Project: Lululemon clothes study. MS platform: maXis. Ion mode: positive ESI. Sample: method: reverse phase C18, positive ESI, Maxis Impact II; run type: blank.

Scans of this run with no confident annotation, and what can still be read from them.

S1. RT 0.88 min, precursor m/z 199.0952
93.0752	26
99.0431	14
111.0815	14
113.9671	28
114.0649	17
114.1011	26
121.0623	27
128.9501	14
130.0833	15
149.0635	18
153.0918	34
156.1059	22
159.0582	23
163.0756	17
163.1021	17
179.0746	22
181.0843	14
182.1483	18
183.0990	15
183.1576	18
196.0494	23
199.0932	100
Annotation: Neutral losses: H2O to 181.0843, 2 H2O to 163.0756.

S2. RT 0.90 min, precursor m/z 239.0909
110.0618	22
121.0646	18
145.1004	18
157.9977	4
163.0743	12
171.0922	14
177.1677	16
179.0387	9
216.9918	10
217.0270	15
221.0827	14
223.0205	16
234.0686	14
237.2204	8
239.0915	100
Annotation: Ion formula probably C10H16NaO5+. Another ion of the same compound would help confirm this.

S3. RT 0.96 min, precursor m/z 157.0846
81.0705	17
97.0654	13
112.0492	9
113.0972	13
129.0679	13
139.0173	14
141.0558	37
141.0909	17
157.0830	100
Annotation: Ion formula probably C6H14NaO3+. This scan alone may not settle the call.

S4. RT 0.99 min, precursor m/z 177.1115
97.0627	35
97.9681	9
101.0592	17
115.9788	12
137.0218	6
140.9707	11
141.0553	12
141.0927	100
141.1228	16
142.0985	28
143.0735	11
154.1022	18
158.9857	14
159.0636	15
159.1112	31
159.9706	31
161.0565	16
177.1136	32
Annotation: Ion formula probably C8H17O4+. Much of the strong signal is not assigned to this ion.

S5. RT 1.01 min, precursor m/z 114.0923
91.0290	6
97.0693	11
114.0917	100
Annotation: The ion is C6H12NO+. This scan alone may not settle the call.

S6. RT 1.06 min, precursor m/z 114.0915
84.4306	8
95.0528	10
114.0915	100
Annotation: The ion is C6H12NO+. This scan alone may not settle the call.

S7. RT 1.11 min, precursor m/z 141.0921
97.0658	56	C6H9O+
97.0829	27
100.0704	26
101.0609	24	C5H9O2+
111.0815	22	C7H11O+
113.0612	20	C6H9O2+
113.0950	37	C7H13O+
123.0976	23
124.9828	18
125.0942	18
128.0809	18
130.8543	15
141.0919	100	C8H13O2+ (precursor)
Annotation: Ion formula probably C8H13O2+. This scan alone may not settle the call. Confidence 0.89.

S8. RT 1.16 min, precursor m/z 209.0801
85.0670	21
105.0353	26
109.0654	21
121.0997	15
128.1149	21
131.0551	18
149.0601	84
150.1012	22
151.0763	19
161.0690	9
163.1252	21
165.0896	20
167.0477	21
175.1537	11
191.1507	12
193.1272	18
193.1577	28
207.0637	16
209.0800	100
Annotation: Neutral losses: CO2 to 165.0896, C2H4O2 to 149.0601.

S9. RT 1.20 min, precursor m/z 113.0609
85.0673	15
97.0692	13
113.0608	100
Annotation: The ion is C6H9O2+. This scan alone may not settle the call.

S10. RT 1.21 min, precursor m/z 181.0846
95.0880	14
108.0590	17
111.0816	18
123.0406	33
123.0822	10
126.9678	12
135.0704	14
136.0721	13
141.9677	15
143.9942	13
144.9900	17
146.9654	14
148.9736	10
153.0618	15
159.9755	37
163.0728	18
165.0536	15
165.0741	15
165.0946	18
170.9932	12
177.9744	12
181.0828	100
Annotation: Ion formula probably C8H14NaO3+. Another ion of the same compound would help confirm this. Much of the strong signal is not assigned to this ion.

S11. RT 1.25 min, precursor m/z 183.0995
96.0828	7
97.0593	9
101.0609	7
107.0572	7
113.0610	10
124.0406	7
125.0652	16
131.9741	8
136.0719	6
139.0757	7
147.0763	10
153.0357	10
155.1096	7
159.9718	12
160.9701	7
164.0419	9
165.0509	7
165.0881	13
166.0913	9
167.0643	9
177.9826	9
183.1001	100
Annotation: Ion formula probably C10H15O3+. This scan alone may not settle the call.

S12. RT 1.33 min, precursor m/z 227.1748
114.0916	100	C6H12NO+
114.1190	15
115.0961	19
121.1017	11	C9H13+
127.0766	12	C7H11O2+
133.1009	8	C10H13+
149.0610	8
167.0397	5
173.1298	9	C8H17N2O2+
178.0539	7
189.0374	9
191.1469	11
193.0936	12
193.1185	13
202.8609	13
209.0914	11
209.1559	17
210.1525	7
211.1351	10
213.7970	6
227.1761	11	C12H23N2O2+ (precursor)
Annotation: The ion is C12H23N2O2+. This scan alone may not settle the call. Confidence 0.95.

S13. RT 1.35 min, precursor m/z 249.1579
97.9916	6
114.0856	10
128.9818	7
131.9525	7
136.0511	6
136.0740	100
137.0764	18
153.8177	6
154.0823	19	C6H13NNaO2+
155.0862	9
177.0960	6
181.0856	9
195.0302	7
197.1077	7
203.0483	9
215.1154	6
230.0520	8
230.1154	7
232.1651	8
Annotation: The ion is C12H22N2NaO2+. This scan alone may not settle the call. Confidence 0.98.

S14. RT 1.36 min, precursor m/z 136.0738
95.0472	26	C4H8NaO+
107.1191	9
136.0745	100	C6H11NNaO+ (precursor)
Annotation: Ion formula probably C6H11NNaO+. This scan alone may not settle the call. Confidence 0.88.

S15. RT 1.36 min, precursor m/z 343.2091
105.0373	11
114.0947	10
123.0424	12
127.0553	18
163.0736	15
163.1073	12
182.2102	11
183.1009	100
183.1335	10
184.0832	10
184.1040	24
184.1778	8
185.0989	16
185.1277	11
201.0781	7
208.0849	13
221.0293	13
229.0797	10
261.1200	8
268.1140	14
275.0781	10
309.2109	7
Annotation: The ion is C16H32NaO6+. This scan alone may not settle the call.

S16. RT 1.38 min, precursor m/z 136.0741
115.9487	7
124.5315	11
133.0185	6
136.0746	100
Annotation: Ion formula probably C6H11NNaO+. This scan alone may not settle the call.

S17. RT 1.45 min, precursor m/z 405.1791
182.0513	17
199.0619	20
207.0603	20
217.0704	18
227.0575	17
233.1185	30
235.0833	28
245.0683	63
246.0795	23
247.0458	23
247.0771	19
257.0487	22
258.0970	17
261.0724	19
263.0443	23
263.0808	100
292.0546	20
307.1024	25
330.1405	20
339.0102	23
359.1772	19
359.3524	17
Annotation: Neutral losses: CH2O2 to 359.1772. Tentative formulas, best first: C19H25N4O6+ (score 0.11, explains 82%).

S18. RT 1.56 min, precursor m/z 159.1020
95.0858	23	C7H11+
97.0672	34
99.0806	17	C6H11O+
103.0363	19
113.0969	18	C7H13O+
118.0702	19
123.0797	17	C8H11O+
124.0848	14
132.0917	11
141.0922	100	C8H13O2+
141.1192	24
141.9588	24
148.9878	22
159.1012	32	C8H15O3+ (precursor)
Annotation: Likely formula C8H14O3 ([M+H]+, ion C8H15O3+). This scan alone may not settle the call. Confidence 0.92.

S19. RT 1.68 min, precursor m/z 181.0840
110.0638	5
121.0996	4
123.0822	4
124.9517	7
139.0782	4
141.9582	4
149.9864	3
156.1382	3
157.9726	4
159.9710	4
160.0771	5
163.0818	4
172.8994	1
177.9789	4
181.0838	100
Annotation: The ion is C8H14NaO3+. Another ion of the same compound would help confirm this.

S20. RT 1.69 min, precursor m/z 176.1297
97.0645	22	C6H9O+
99.0907	17
129.0881	22
131.0686	28	C6H11O3+
141.0414	17
141.0906	68	C8H13O2+
141.1124	17
142.0970	24
156.9655	28
159.1025	100	C8H15O3+
160.0857	19
160.1073	16
Annotation: Likely formula C8H14O3 ([M+NH4]+, ion C8H18NO3+). This scan alone may not settle the call. Confidence 0.76.

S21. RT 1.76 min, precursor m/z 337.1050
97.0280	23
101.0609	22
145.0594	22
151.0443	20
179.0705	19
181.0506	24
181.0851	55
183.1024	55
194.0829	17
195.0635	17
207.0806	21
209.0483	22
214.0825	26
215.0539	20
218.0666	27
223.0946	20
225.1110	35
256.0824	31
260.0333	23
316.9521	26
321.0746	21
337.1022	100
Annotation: Ion formula probably C18H18NaO5+. Another ion of the same compound would help confirm this.

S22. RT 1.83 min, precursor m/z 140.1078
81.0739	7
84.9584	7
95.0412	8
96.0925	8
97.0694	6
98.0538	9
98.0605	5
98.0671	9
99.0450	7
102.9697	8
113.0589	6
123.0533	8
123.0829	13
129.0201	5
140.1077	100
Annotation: Ion formula probably C8H14NO+. This scan alone may not settle the call.
